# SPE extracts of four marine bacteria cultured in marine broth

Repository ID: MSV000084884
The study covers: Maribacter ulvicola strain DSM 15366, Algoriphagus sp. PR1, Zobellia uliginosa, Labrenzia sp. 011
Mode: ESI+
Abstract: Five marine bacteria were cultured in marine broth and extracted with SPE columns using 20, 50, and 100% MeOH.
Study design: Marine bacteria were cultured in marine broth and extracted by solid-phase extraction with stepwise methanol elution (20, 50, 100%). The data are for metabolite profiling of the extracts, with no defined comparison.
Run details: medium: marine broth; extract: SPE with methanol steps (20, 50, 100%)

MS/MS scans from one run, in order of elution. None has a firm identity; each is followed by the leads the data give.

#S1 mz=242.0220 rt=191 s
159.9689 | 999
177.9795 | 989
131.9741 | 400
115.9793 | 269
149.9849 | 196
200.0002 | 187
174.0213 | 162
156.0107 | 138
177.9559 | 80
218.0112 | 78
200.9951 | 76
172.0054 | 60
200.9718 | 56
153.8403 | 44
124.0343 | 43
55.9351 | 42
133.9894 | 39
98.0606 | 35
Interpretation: Reads as inorganic or metal-containing ion.

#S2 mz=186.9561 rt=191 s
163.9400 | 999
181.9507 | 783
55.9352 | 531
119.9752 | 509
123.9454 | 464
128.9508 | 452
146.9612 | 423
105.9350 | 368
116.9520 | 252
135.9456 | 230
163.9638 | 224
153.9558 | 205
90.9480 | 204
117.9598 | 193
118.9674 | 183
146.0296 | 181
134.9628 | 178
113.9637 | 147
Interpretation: Reads as inorganic or metal-containing ion.

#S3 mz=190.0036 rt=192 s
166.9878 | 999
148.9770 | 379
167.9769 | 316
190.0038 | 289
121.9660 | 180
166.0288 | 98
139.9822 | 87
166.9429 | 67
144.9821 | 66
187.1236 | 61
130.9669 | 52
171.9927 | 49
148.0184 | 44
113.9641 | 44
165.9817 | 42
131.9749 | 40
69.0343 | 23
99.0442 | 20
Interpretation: Reads as inorganic or metal-containing ion.

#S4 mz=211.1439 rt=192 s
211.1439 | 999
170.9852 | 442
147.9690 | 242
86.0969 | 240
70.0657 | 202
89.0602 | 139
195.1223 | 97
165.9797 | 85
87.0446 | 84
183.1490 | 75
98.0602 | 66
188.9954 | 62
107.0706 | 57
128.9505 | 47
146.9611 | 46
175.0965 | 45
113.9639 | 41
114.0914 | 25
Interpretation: Losses from the precursor: CO to 183.1490. Likely formula C11H18N2O2 ([M+H]+, ion C11H19N2O2+).

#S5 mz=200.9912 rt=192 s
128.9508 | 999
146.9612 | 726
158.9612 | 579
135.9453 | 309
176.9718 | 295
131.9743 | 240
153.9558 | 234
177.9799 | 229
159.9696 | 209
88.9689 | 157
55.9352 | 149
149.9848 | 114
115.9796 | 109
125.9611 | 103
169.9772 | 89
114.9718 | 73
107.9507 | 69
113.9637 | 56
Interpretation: Reads as inorganic or metal-containing ion.

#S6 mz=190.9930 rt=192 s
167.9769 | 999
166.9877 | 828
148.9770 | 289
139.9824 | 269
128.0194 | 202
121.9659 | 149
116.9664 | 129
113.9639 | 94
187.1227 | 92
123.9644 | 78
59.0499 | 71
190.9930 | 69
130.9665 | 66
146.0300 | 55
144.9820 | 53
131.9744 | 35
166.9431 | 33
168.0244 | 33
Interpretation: Reads as inorganic or metal-containing ion.

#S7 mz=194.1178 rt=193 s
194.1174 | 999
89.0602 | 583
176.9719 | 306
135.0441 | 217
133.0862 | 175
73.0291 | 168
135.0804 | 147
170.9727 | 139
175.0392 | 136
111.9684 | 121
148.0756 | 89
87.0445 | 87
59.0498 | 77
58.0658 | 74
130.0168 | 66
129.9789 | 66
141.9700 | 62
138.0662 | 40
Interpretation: Losses from the precursor: C2H6O to 148.0756, C3H9N to 135.0441. Best ion formula, uncertain: C11H16NO2+.

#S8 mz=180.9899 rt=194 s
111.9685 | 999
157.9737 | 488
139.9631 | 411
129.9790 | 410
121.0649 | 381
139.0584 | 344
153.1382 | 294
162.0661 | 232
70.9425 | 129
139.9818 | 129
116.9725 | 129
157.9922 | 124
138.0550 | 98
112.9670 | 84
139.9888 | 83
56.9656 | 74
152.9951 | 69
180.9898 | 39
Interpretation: Reads as inorganic or metal-containing ion.

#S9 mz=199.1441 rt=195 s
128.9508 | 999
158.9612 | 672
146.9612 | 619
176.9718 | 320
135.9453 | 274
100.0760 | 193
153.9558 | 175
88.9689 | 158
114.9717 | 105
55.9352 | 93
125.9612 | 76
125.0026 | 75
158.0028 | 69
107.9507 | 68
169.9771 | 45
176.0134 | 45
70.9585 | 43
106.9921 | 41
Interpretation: Reads as inorganic or metal-containing ion.

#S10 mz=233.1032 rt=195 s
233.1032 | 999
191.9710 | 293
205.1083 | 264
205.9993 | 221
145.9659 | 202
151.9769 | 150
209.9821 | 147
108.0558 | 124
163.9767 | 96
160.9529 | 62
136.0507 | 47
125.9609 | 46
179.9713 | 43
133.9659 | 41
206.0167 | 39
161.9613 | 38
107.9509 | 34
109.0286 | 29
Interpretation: Losses from the precursor: CO to 205.1083. Best ion formula, uncertain: C11H13N4O2+. The call may need more than this one scan.

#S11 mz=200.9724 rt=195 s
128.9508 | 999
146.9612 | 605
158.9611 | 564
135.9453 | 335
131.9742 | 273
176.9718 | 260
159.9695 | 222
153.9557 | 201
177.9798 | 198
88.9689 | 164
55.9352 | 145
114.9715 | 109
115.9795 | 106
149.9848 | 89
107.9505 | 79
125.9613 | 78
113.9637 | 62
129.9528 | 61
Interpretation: Reads as inorganic or metal-containing ion.

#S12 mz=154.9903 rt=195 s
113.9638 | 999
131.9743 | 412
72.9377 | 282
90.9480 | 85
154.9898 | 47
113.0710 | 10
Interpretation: Reads as inorganic or metal-containing ion.

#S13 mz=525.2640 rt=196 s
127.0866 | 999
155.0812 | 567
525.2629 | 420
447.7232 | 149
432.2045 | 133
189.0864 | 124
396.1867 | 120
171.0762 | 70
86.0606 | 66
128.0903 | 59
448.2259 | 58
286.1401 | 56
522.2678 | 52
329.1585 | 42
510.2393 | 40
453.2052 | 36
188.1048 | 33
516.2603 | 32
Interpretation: Fragments with one fitting formula: 171.0762 C7H11N2O3+, 86.0606 C4H8NO+. Formula: undetermined. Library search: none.

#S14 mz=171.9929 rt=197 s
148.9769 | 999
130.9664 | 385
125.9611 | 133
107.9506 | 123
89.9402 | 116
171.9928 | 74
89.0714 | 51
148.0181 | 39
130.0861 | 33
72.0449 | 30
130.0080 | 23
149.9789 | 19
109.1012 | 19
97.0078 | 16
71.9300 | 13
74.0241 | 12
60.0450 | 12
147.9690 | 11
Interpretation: Reads as inorganic or metal-containing ion.

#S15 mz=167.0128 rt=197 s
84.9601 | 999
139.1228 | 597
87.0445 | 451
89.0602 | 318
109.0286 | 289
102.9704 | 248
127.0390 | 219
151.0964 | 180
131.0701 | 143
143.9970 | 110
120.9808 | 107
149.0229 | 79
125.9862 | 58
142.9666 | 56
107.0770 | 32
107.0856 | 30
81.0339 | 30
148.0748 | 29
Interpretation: Fragments with one fitting formula: 87.0445 C4H7O2+. Formula: undetermined. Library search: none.
